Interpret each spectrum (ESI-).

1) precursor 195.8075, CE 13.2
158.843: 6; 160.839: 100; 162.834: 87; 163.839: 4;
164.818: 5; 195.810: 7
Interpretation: Reads as inorganic or metal-containing ion. (p = 0.80). Retention time: 452 s.

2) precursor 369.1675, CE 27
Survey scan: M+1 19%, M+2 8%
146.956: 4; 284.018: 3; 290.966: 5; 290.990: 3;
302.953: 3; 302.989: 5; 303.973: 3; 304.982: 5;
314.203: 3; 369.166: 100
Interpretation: Ion formula probably C22H25O5-. Retention time: 437 s.

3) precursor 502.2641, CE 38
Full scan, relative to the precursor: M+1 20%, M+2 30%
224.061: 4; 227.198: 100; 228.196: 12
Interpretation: The ion is C22H46ClNO7P-. Some main peaks are unassigned, so the spectrum may be mixed. Retention time: 488 s.

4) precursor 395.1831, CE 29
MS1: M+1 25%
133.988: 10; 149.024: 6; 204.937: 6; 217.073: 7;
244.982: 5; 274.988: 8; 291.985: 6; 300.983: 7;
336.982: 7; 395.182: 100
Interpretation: Ion formula probably C24H27O5-. Retention time: 446 s.

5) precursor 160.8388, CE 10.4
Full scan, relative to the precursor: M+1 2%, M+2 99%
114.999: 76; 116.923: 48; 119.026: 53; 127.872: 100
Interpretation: Reads as inorganic or metal-containing ion. This scan alone may not settle the call. (p = 0.72). Retention time: 372 s.

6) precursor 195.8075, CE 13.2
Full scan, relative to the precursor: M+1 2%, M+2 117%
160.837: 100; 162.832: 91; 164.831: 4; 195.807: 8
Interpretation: Reads as inorganic or metal-containing ion. (p = 0.80). Retention time: 461 s.

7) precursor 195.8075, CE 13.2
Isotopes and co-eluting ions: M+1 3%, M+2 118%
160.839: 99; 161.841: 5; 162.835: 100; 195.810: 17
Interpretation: Reads as inorganic or metal-containing ion. (p = 0.80). Retention time: 441 s.

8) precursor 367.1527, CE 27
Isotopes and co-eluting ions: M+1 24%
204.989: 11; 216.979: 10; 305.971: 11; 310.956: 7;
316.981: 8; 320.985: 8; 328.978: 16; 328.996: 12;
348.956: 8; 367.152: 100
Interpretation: Ion formula probably C22H23O5-. Retention time: 423 s.

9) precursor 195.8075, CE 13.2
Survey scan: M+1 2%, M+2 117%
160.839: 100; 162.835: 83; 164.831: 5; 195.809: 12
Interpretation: Reads as inorganic or metal-containing ion. (p = 0.80). Retention time: 472 s.

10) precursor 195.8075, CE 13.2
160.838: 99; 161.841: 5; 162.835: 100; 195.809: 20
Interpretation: Reads as inorganic or metal-containing ion. (p = 0.80). Retention time: 406 s.

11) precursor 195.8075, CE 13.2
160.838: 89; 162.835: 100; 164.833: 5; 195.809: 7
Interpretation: Reads as inorganic or metal-containing ion. (p = 0.80). Retention time: 361 s.

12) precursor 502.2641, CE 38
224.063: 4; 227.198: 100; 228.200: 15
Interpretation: Ion formula probably C22H46ClNO7P-. This scan alone may not settle the call. Some main peaks are unassigned, so the spectrum may be mixed. Retention time: 468 s.

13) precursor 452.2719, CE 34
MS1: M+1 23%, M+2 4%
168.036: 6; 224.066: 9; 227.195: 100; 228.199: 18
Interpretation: The ion is C21H43NO7P-. Retention time: 478 s.

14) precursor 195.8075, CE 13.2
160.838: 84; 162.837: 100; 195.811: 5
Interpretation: Reads as inorganic or metal-containing ion. (p = 0.80). Retention time: 418 s.

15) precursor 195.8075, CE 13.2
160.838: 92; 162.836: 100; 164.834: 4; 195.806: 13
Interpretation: Reads as inorganic or metal-containing ion. (p = 0.80). Retention time: 383 s.

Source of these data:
Species: Homo sapiens
MS platform: Agilent 6550 QTOF
Preparation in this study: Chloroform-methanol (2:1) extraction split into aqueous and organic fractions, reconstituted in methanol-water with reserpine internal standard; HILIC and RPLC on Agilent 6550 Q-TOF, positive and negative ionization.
Sample: material: follicular fluid; method: RPLC negative mode; clinical group: unexplained infertility; fertility status: UI; sample source: Follicular fluid
Dataset: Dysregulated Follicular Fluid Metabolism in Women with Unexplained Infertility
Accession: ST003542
